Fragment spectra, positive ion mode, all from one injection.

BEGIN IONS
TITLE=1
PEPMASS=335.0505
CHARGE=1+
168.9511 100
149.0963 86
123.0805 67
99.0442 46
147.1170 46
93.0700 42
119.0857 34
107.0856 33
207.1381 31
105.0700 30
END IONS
By mass alone: 119.0857 C9H11+, 107.0856 C8H11+, 105.0700 C8H9+, 99.0442 C5H7O2+, 93.0700 C7H9+. Formula candidates: C17H16ClO3S+ (score 0.20, explains 92%). Eluted at 6.6 min.

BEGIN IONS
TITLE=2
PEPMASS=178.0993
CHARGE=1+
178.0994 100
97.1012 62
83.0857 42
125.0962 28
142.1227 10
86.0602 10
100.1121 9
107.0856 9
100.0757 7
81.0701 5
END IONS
Tentatively 8-chlorooctanamide, NC(=O)CCCCCCCCl (C8H16ClNO, [M+H]+). Eluted at 6.7 min.
Peak assignments: 81.0701 C6H9+ (loss of C2H8ClNO); 83.0857 C6H11+ (loss of C2H6ClNO); 86.0602 C4H8NO+ (loss of C4H9Cl); 97.1012 C7H13+ (loss of CH4ClNO); 100.0757 C5H10NO+ (loss of C3H7Cl); 100.1121 C6H14N+ (loss of C2H3ClO); 142.1227 C8H16NO+ (loss of HCl); 178.0994 C8H17ClNO+ precursor
Possible structures for C8H16ClNO [M+H]+ (probability): 8-chlorooctanamide, NC(=O)CCCCCCCCl 0.64; something else 0.36

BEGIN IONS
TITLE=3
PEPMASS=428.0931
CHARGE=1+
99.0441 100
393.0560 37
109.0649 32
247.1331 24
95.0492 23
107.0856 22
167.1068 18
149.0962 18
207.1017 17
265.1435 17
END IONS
Neutral losses: H2O + NH3 to 393.0560. By mass alone: 167.1068 C10H15O2+, 109.0649 C7H9O+, 107.0856 C8H11+, 99.0441 C5H7O2+, 95.0492 C6H7O+. Formula candidates: C19H23ClNO6S+ (score 0.11, explains 100%). Eluted at 6.5 min.

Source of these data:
Source given for the study: environmental samples
MS platform: Q Exactive
Study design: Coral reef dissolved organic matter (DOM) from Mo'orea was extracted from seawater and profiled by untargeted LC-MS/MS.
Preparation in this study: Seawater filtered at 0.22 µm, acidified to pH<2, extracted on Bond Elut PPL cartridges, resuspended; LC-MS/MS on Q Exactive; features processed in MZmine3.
Material: seawater DOM (PPL extract)
Setting: coral reef, Mo'orea
Method: Q Exactive LC-MS/MS, PPL extract
Title: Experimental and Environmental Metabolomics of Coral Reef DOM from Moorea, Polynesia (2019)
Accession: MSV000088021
